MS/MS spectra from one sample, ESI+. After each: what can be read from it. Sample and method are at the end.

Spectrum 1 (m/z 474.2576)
intense (> 50 %):
229.1182 [C10H17N2O4+]; 228.1345 [C10H18N3O3+]; 86.0965 [C5H12N+]; 72.0812 [C4H10N+]; 70.0655 [C4H8N+]
moderate (10–50 %):
246.1447 [C10H20N3O4+]; 215.1398 [C10H19N2O3+]; 201.1235 [C9H17N2O3+]; 183.1134 [C9H15N2O2+]; 133.0610 [C4H9N2O3+]; 118.0863 [C5H12NO2+]; 102.0551 [C4H8NO2+]; 101.0711 [C4H9N2O+]; 84.0446 [C4H6NO+]
What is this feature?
Best ion formula, uncertain: C20H36N5O8+. This ion alone may not settle the call. Estimated probability 0.60. Elutes at 40 s.

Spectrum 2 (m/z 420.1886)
intense (> 50 %):
288.1343 [C15H18N3O3+]; 260.1393 [C14H18N3O2+]; 187.0866 [C11H11N2O+]; 132.0809 [C9H10N+]; 129.0659 [C5H9N2O2+]; 86.0965 [C5H12N+]
moderate (10–50 %):
203.1391 [C9H19N2O3+]; 159.0919 [C10H11N2+]; 101.0710 [C4H9N2O+]; 85.0397 [C3H5N2O+]; 84.0444 [C4H6NO+]; 74.0603 [C3H8NO+]; 72.0811 [C4H10N+]; 70.0655 [C4H8N+]
What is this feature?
Best ion formula, uncertain: C19H26N5O6+. Estimated probability 0.53. Elutes at 44 s.
Possible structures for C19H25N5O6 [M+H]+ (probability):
CC(O)C(N)C(=O)NC(Cc1c[nH]c2ccccc12)C(=O)NC(CC(N)=O)C(=O)O (0.07)
CC(O)C(N)C(=O)NC(Cc1c[nH]c2ccccc12)C(=O)NC(CC(=O)O)C(N)=O (in silico) (0.05)
not listed (0.88)

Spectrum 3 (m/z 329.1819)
intense (> 50 %):
70.0655 [C4H8N+]
moderate (10–50 %):
312.1548 [C14H22N3O5+ (NH3 lost)]; 310.1283; 295.1282; 253.1182 [C12H17N2O4+ (C2H8N2O lost)]; 225.1236 [C11H17N2O3+]; 215.1394 [C10H19N2O3+]; 86.0965 [C5H12N+]; 84.0810 [C5H10N+]; 72.0811 [C4H10N+]
faint (≤ 10 %):
311.1704 [C14H23N4O4+ (H2O lost)]; 184.1086 [C8H14N3O2+]; 120.0809 [C8H10N+]; 116.0707 [C5H10NO2+]
What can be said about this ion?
[M+H]+ of C14H24N4O5; a weak lead is Asn-Pro-Val, CC(C)C(NC(=O)C1CCCN1C(=O)C(N)CC(N)=O)C(=O)O or something close to it. Estimated probability 0.69. Elutes at 28 s.
Possible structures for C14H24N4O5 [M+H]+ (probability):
Asn-Pro-Val, CC(C)C(NC(=O)C1CCCN1C(=O)C(N)CC(N)=O)C(=O)O (0.69)
not listed (0.31)

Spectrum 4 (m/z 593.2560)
intense (> 50 %):
70.0655 [C4H8N+]
moderate (10–50 %):
314.1335; 296.1236 [C13H18N3O5+]; 185.0925 [C8H13N2O3+]; 167.0814 [C8H11N2O2+]; 157.0972 [C7H13N2O2+]; 133.0610 [C4H9N2O3+]; 120.0807 [C8H10N+]
faint (≤ 10 %):
217.0816 [C8H13N2O5+]; 171.0768 [C7H11N2O3+]; 102.0547 [C4H8NO2+]; 86.0966 [C5H12N+]; 59.9210
What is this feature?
Best ion formula, uncertain: C26H37N6O10+. Estimated probability 0.55. Elutes at 58 s.

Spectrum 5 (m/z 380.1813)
intense (> 50 %):
70.0654 [C4H8N+]
moderate (10–50 %):
380.1818 [C18H26N3O6+ precursor]; 279.1334 [C14H19N2O4+]; 217.1176 [C9H17N2O4+]; 199.1079 [C9H15N2O3+]; 171.1130 [C8H15N2O2+]; 136.0757 [C8H10NO+]; 120.0809 [C8H10N+]; 86.0966 [C5H12N+]; 72.0810 [C4H10N+]
faint (≤ 10 %):
182.0816 [C9H12NO3+]; 133.0611 [C4H9N2O3+]; 84.0807 [C5H10N+]; 74.0603 [C3H8NO+]
Which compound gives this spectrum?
[M+H]+ of C18H25N3O6; probably Pro-Thr-Tyr, CC(O)C(NC(=O)C1CCCN1)C(=O)NC(Cc1ccc(O)cc1)C(=O)O or a near isomer. Estimated probability 0.75. Elutes at 43 s.
Possible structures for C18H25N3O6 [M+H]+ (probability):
Pro-Thr-Tyr, CC(O)C(NC(=O)C1CCCN1)C(=O)NC(Cc1ccc(O)cc1)C(=O)O (0.75)
Pro-Tyr-Thr, CC(O)C(NC(=O)C(Cc1ccc(O)cc1)NC(=O)C1CCCN1)C(=O)O (0.03)
not listed (0.22)

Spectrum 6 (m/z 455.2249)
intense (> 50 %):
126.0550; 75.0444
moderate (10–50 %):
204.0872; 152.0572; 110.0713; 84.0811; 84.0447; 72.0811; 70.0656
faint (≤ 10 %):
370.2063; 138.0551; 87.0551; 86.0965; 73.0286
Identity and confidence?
By mass alone: 138.0551 C7H8NO2+, 110.0713 C5H8N3+, 87.0551 C3H7N2O+, 86.0965 C5H12N+, 84.0811 C5H10N+, 84.0447 C4H6NO+, 75.0444 C3H7O2+, 73.0286 C3H5O2+, 72.0811 C4H10N+, 70.0656 C4H8N+. Often a marker: 110.0713 (histidine immonium), 70.0656 (proline immonium); isomers are possible. Tentative formulas, best first: C19H31N6O7+ (93% of fragment height). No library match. Elutes at 55 s.

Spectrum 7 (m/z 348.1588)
intense (> 50 %):
217.1188 [C9H17N2O4+]; 201.1232 [C9H17N2O3+]; 86.0966 [C5H12N+]; 70.0655 [C4H8N+]
moderate (10–50 %):
348.1598 [C14H26N3O5S+ precursor]; 247.1110 [C10H19N2O3S+]; 216.0983 [C8H14N3O4+]; 173.1289 [C8H17N2O2+]; 171.1130 [C8H15N2O2+]; 105.0659 [C3H9N2O2+]; 104.0529 [C4H10NS+]; 74.0604 [C3H8NO+]; 72.0811 [C4H10N+]; 60.0449 [C2H6NO+]
Annotation?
[M+H]+ of C14H25N3O5S; a weak lead is Met-Pro-Thr, CSCCC(N)C(=O)N1CCCC1C(=O)NC(C(=O)O)C(C)O or something close to it. Class: Carboxylic acids and derivatives. Estimated probability 0.51. Elutes at 34 s.
Possible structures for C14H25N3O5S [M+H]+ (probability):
Met-Pro-Thr, CSCCC(N)C(=O)N1CCCC1C(=O)NC(C(=O)O)C(C)O (0.41)
not listed (0.59)

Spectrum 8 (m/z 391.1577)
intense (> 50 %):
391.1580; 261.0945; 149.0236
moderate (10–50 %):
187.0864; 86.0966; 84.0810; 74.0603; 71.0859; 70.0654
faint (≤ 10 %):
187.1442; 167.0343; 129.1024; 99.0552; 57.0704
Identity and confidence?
By mass alone: 129.1024 C6H13N2O+, 99.0552 C4H7N2O+, 86.0966 C5H12N+, 84.0810 C5H10N+, 74.0603 C3H8NO+, 71.0859 C5H11+, 70.0654 C4H8N+, 57.0704 C4H9+. Often a marker: 86.0966 (leucine or isoleucine immonium), 84.0810 (lysine or pipecolate immonium), 70.0654 (proline immonium); isomers are possible. No formula scored well. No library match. Elutes at 47 s.
